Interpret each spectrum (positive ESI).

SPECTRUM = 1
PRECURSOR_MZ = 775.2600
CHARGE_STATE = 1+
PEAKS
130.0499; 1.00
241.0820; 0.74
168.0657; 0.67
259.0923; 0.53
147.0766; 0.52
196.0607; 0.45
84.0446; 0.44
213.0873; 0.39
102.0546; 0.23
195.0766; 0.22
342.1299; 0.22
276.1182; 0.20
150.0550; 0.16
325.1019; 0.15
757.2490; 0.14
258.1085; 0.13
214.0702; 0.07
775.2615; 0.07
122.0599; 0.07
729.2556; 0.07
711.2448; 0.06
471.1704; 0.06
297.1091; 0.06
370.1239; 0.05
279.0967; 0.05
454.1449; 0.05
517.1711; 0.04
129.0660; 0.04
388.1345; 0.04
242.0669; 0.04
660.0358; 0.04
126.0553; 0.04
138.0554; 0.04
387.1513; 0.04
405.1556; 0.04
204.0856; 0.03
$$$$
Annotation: Likely formula C30H42N6O18 ([M+H]+, ion C30H43N6O18+). Eluted at 62 s.
Annotated peaks: m/z 84.0446 C4H6NO+; m/z 102.0546 C4H8NO2+; m/z 122.0599 C7H8NO+; m/z 129.0660 C5H9N2O2+; m/z 130.0499 C5H8NO3+; m/z 147.0766 C5H11N2O3+; m/z 150.0550 C8H8NO2+; m/z 168.0657 C8H10NO3+; m/z 195.0766 C9H11N2O3+; m/z 196.0607 C9H10NO4+; m/z 213.0873 C9H13N2O4+; m/z 241.0820 C10H13N2O5+; m/z 258.1085 C10H16N3O5+; m/z 259.0923 C10H15N2O6+; m/z 276.1182 C8H16N6O5+•; m/z 342.1299 C14H20N3O7+; m/z 454.1449 C19H24N3O10+; m/z 471.1704 C18H31O14+; m/z 729.2556 C29H41N6O16+; m/z 775.2615 C30H43N6O18+ (precursor)

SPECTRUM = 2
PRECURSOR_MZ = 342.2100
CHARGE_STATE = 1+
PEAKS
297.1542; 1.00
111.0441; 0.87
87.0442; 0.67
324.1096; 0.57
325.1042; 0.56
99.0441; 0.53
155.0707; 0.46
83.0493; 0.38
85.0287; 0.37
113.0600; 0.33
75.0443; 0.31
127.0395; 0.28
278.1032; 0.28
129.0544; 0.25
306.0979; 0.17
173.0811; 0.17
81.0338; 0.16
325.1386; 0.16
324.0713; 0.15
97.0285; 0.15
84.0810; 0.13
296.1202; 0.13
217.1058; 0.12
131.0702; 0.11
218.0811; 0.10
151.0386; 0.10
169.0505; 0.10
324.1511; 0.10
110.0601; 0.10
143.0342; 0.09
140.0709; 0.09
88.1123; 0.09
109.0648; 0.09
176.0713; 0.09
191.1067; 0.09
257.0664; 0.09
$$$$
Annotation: By mass alone: 155.0707 C8H11O3+, 140.0709 C7H10NO2+, 131.0702 C6H11O3+, 129.0544 C6H9O3+, 127.0395 C6H7O3+, 113.0600 C6H9O2+, 111.0441 C6H7O2+, 110.0601 C6H8NO+, 109.0648 C7H9O+, 99.0441 C5H7O2+, 97.0285 C5H5O2+, 88.1123 C5H14N+, 87.0442 C4H7O2+, 85.0287 C4H5O2+, 84.0810 C5H10N+, 83.0493 C5H7O+, 81.0338 C5H5O+, 75.0443 C3H7O2+. Eluted at 76 s.

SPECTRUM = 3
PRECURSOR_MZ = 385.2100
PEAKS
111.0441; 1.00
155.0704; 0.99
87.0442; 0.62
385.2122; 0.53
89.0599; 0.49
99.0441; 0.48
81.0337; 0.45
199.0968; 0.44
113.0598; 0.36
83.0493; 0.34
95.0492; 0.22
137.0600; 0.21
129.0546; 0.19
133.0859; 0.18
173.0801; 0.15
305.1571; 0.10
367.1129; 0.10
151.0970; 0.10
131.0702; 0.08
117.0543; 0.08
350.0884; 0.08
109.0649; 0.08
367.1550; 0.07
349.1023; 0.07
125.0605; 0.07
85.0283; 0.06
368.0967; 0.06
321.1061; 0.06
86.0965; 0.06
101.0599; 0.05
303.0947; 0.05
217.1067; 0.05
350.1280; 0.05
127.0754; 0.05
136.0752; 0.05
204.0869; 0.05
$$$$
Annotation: By mass alone: 155.0704 C8H11O3+, 151.0970 C6H15O4+, 137.0600 C8H9O2+, 133.0859 C6H13O3+, 131.0702 C6H11O3+, 129.0546 C6H9O3+, 127.0754 C7H11O2+, 117.0543 C5H9O3+, 113.0598 C6H9O2+, 111.0441 C6H7O2+, 109.0649 C7H9O+, 101.0599 C5H9O2+, 99.0441 C5H7O2+, 95.0492 C6H7O+, 89.0599 C4H9O2+, 87.0442 C4H7O2+, 86.0965 C5H12N+, 85.0283 C4H5O2+, 83.0493 C5H7O+, 81.0337 C5H5O+. Eluted at 43 s.

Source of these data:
Source given for the study: environmental samples
Mass spectrometer: Q Exactive
Setting: coral reef, Moorea
Material: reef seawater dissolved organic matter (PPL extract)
Extract: solid-phase extraction (PPL)
Study: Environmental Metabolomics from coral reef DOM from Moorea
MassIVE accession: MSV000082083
